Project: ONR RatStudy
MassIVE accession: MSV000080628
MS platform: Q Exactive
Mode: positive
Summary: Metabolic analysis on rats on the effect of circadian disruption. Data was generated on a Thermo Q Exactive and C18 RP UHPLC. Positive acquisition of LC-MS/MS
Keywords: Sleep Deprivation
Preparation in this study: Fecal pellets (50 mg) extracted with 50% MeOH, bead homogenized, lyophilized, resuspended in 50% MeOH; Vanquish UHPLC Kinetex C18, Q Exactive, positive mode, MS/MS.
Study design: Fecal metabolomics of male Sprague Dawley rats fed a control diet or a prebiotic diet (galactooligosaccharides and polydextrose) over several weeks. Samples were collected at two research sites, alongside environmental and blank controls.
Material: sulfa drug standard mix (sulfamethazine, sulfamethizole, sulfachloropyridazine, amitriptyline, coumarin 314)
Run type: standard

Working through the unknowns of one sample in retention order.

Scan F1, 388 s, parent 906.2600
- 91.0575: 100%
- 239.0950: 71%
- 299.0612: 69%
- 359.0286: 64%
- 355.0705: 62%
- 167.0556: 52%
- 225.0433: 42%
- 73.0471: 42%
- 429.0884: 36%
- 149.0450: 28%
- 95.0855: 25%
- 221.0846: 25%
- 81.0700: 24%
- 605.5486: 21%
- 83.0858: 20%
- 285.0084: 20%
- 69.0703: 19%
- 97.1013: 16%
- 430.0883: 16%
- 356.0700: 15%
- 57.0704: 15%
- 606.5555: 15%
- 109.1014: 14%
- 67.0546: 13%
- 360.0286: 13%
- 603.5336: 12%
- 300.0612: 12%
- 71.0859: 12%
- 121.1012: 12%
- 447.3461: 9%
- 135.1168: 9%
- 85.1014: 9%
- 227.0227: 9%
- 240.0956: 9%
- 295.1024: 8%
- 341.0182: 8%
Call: Reads as siloxane background ion. (p = 0.95)

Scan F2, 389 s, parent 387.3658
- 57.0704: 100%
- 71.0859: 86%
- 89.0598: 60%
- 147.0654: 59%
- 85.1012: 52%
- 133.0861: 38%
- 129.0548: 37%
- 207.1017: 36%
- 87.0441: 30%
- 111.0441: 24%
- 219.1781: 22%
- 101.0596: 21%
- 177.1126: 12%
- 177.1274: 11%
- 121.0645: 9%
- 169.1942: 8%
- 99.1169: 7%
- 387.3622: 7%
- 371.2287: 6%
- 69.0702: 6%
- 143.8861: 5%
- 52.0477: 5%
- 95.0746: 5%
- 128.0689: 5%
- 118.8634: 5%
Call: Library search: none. No formula scored well. Low-mass fragments fit 169.1942 C12H25+, 99.1169 C7H15+, 89.0598 C4H9O2+, 87.0441 C4H7O2+, 85.1012 C6H13+, 71.0859 C5H11+, 69.0702 C5H9+, 57.0704 C4H9+.

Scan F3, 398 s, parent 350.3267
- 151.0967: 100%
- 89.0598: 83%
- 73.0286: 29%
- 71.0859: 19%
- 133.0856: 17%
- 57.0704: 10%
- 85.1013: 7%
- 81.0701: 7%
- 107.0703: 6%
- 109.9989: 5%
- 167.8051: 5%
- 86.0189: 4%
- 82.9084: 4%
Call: [M+NH4]+ of C19H40O4; a weak lead is 2-[2-(2-tridecoxyethoxy)ethoxy]ethanol, CCCCCCCCCCCCCOCCOCCOCCO or something close to it. Class: Organooxygen compounds. (p = 0.63).
Peak formulas, by exact mass: 57.0704 = C4H9+; 71.0859 = C5H11+; 73.0286 = C3H5O2+; 81.0701 = C6H9+; 85.1013 = C6H13+; 107.0703 = C4H11O3+; 151.0967 = C6H15O4+
Ranked candidates for C19H40O4 [M+NH4]+: 2-[2-(2-tridecoxyethoxy)ethoxy]ethanol, CCCCCCCCCCCCCOCCOCCOCCO (63%); 2-[2-[2-(11-methyldodecoxy)ethoxy]ethoxy]ethanol, CC(C)CCCCCCCCCCOCCOCCOCCO (3%); something else (34%)

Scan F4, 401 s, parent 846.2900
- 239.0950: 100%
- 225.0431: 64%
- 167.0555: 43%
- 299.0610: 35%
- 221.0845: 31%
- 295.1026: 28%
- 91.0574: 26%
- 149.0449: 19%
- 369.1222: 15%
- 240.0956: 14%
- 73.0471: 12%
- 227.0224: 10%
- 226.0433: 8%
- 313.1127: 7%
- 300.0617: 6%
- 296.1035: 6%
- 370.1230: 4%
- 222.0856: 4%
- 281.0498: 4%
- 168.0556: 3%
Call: Reads as siloxane background ion. (p = 0.95)

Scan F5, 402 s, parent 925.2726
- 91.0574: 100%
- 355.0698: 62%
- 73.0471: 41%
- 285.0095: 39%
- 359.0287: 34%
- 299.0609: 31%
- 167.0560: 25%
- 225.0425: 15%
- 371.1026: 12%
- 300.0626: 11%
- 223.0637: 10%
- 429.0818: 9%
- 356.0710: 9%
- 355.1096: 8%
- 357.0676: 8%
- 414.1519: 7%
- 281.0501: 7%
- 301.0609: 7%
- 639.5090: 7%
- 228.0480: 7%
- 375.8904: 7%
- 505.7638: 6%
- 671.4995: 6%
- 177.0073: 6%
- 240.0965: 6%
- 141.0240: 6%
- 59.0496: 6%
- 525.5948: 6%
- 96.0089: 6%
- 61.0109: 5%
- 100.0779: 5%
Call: Reads as siloxane background ion. (p = 0.95)

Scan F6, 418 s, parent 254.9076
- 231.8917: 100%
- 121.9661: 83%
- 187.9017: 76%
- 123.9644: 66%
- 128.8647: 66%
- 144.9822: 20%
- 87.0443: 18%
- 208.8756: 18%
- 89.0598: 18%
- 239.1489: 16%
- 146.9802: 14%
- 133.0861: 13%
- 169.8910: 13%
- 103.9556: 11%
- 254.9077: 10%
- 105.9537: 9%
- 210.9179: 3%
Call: Reads as inorganic or metal-containing ion. (p = 0.80)

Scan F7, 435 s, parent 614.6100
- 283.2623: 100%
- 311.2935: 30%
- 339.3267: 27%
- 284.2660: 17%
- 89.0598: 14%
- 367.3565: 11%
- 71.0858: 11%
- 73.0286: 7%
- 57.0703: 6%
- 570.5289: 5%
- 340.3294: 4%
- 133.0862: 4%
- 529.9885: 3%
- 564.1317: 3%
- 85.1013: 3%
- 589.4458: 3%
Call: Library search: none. Formula candidates: C38H80NO4+, score 0.33. Low-mass fragments fit 89.0598 C4H9O2+, 73.0286 C3H5O2+, 71.0858 C5H11+, 57.0703 C4H9+.

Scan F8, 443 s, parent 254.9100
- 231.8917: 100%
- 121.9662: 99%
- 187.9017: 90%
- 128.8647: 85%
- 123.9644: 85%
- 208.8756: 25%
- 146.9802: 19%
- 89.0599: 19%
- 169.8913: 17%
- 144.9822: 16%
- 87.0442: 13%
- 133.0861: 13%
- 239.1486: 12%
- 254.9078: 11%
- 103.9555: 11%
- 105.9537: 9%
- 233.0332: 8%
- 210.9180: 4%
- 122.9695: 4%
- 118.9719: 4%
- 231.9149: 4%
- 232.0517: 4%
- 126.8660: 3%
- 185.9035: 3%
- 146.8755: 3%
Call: Reads as inorganic or metal-containing ion. (p = 0.80)

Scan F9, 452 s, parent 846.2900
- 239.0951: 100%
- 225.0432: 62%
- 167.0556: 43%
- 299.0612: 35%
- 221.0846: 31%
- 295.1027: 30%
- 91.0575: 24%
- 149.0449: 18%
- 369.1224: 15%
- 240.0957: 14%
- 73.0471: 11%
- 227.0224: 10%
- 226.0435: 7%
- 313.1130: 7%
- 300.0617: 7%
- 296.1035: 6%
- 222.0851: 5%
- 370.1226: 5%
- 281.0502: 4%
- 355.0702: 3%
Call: Reads as siloxane background ion. (p = 0.95)

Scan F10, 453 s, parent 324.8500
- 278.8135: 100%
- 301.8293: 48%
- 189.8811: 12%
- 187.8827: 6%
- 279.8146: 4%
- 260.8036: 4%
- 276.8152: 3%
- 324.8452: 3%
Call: Reads as inorganic or metal-containing ion. (p = 0.80)

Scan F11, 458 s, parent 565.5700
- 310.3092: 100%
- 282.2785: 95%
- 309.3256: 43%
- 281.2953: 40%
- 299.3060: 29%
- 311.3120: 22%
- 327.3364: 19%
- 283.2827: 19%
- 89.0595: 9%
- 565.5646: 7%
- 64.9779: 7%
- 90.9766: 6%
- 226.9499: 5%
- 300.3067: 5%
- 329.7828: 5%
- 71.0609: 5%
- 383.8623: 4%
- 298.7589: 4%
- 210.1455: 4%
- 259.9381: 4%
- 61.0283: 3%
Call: [M+H]+ of C36H72N2O2; probably N-[2-(hexadecanoylamino)ethyl]octadecanamide, CCCCCCCCCCCCCCCCCC(=O)NCCNC(=O)CCCCCCCCCCCCCCC or a near isomer. Class: Fatty Acyls. (p = 0.73).
Peak formulas, by exact mass: 71.0609 = C3H7N2+; 281.2953 = C18H37N2+; 282.2785 = C18H36NO+; 299.3060 = C18H39N2O+; 309.3256 = C20H41N2+; 310.3092 = C20H40NO+; 327.3364 = C20H43N2O+; 565.5646 = C36H73N2O2+ precursor
Ranked candidates for C36H72N2O2 [M+H]+: N-[2-(hexadecanoylamino)ethyl]octadecanamide, CCCCCCCCCCCCCCCCCC(=O)NCCNC(=O)CCCCCCCCCCCCCCC (73%); something else (27%)

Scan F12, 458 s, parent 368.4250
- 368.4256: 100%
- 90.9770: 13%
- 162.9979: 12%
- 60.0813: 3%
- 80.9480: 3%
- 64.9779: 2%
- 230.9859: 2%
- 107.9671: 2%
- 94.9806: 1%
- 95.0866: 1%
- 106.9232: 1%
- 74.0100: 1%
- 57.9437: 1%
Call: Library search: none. No formula scored well. Low-mass fragments fit 95.0866 C7H11+, 60.0813 C3H10N+.

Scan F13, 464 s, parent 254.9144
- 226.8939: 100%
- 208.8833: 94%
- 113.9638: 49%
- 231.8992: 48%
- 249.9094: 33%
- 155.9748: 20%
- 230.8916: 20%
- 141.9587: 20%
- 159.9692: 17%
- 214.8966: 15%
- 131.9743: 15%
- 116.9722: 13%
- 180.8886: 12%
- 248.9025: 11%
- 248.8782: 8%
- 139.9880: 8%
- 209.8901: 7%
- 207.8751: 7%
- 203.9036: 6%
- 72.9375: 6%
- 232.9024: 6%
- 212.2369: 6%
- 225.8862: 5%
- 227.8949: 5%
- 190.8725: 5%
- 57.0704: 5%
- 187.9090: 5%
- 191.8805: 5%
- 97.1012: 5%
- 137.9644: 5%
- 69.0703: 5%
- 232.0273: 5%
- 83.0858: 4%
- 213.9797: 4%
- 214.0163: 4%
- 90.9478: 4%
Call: Reads as inorganic or metal-containing ion. (p = 0.80)

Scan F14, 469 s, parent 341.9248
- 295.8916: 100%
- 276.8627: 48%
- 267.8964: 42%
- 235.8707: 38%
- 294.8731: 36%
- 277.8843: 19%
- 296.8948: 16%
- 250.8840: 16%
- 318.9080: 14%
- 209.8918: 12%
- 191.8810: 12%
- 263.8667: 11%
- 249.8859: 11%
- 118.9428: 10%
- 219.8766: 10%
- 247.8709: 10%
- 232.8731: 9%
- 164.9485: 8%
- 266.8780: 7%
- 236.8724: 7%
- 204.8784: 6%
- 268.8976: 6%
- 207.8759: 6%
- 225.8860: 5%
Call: Reads as inorganic or metal-containing ion. (p = 0.80)

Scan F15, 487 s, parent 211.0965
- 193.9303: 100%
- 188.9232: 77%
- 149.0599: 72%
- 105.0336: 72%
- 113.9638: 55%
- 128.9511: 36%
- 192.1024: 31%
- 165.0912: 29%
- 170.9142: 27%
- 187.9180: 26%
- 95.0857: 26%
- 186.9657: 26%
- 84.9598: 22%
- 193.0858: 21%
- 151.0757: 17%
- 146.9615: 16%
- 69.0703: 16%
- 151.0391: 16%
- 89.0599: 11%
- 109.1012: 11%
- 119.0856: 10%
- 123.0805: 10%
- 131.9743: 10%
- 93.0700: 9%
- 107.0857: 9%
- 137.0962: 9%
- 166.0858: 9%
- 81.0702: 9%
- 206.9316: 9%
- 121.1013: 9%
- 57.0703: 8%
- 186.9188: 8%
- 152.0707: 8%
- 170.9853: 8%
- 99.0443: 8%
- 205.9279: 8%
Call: Best ion formula, uncertain: C11H15O4+. Some main peaks are unassigned, so the spectrum may be mixed.

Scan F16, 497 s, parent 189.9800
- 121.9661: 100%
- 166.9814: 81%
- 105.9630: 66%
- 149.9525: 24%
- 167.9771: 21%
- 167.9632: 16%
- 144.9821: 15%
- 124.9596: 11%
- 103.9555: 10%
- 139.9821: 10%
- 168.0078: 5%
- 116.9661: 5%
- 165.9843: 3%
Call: Reads as inorganic or metal-containing ion. (p = 0.80)
